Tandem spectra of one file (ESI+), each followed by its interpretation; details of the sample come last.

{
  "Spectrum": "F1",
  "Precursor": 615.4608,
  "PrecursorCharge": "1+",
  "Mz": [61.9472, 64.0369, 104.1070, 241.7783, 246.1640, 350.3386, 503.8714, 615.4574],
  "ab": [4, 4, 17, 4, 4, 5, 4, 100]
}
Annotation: Ion formula probably C36H64NaO6+. This ion alone may not settle the call. It comes off at 9.5 min.

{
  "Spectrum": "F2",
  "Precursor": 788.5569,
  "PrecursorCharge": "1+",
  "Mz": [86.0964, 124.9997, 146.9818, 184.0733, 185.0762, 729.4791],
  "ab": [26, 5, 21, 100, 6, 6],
  "assignment": ["C5H12N+", "", "C2H5NaO4P+", "", "", ""]
}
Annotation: Ion formula probably C44H80NNaO7P+. Estimated probability 0.89. It comes off at 9.6 min.

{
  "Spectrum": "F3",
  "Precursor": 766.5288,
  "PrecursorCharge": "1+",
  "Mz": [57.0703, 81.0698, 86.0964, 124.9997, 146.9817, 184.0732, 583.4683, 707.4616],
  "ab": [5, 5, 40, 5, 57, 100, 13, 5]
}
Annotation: Ion formula probably C43H75NO8P+. The selected precursor is its M+2 isotope peak. Estimated probability 0.58. It comes off at 9.7 min.

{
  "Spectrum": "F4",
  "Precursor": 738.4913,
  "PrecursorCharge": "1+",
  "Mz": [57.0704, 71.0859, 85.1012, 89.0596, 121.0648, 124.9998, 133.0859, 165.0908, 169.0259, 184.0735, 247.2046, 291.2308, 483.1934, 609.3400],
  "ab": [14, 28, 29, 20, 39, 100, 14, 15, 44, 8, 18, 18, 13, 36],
  "assignment": ["C4H9+", "C5H11+", "C6H13+", "", "C8H9O+", "C2H6O4P+", "", "C10H13O2+", "C4H10O5P+", "C5H15NO4P+", "C17H27O+", "C19H31O2+", "", "C29H54O11P+"]
}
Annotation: Ion C37H73NO11P+, likely [M+NH4]+ of C37H69O11P; structure open. Estimated probability 0.80. It comes off at 9.7 min.

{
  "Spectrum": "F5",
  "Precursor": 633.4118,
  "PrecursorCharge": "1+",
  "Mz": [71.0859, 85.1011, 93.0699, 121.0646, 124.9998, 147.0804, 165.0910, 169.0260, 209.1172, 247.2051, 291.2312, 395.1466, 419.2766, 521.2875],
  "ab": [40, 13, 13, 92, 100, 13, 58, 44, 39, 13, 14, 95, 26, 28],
  "assignment": ["C5H11+", "C6H13+", "C7H9+", "C8H9O+", "C2H6O4P+", "C10H11O+", "C10H13O2+", "C4H10O5P+", "C12H17O3+", "C17H27O+", "C19H31O2+", "C16H28O9P+", "", "C25H46O9P+"]
}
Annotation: Ion C33H62O9P+, likely [M+H]+ of C33H61O9P; structure open. Estimated probability 0.85. It comes off at 9.8 min.

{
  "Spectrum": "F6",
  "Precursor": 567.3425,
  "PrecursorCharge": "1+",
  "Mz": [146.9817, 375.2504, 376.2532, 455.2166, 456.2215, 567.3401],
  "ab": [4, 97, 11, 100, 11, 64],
  "assignment": ["C2H5NaO4P+", "C21H36NaO4+", "", "C21H37NaO7P+", "", "precursor"]
}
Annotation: Ion C29H53NaO7P+, likely [M+Na]+ of C29H53O7P; structure open. This ion alone may not settle the call. Estimated probability 0.83. It comes off at 9.8 min.

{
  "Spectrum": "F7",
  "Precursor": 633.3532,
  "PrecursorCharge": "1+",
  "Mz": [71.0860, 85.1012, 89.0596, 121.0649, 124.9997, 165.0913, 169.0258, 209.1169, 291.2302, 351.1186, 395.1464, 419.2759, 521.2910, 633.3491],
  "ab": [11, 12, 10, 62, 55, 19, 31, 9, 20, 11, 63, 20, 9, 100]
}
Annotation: Low-mass fragments fit 165.0913 C10H13O2+, 121.0649 C8H9O+, 89.0596 C4H9O2+, 85.1012 C6H13+, 71.0860 C5H11+. No confident formula. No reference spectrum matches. It comes off at 9.8 min.

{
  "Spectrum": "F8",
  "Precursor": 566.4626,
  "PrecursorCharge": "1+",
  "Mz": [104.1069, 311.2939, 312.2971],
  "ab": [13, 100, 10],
  "assignment": ["", "C20H39O2+", ""]
}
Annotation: Tentatively CCCCCCCCCCCCCCCCCC(=O)OCCOCCOCCOCCOCCOCCO or a related isomer (C30H60O8, [M+NH4]+). Likely class: Fatty Acyls. Estimated probability 0.52. It comes off at 10.1 min.
Candidates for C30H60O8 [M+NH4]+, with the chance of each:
- CCCCCCCCCCCCCCCCCC(=O)OCCOCCOCCOCCOCCOCCO (41%)
- none of these (59%)

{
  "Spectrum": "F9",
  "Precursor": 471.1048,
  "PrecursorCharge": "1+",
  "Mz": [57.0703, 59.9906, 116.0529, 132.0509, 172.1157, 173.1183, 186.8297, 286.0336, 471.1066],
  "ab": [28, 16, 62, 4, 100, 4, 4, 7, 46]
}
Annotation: Probably not a sample metabolite as such: aluminium adduct ion, AlC17H25O12Na+. Estimated probability 0.61. It comes off at 10.5 min.

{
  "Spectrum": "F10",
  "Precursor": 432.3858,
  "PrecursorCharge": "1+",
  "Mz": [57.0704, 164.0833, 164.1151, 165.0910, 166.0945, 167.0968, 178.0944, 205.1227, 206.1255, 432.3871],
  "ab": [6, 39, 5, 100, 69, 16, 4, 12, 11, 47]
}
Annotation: Low-mass fragments fit 165.0910 C10H13O2+, 57.0704 C4H9+. No confident formula. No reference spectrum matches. It comes off at 11.3 min.

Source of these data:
Organism or sample type: Homo sapiens
Instrument: Q Exactive
Study design: NIST SRM-1950 human plasma reference material was extracted with 80% ethanol and run on five different C18 UHPLC columns with a Q-Exactive. The design compares column chemistry and particle size across a serial dilution series.
Method: Luna 1.6 um C18 Polar
Extract: 80% ethanol
Material: serum (NIST SRM 1950)
Dose: dilution factor 1
Project: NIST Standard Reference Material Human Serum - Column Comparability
Keywords: GNPS, NIST, Serum, Chromatography
Accession: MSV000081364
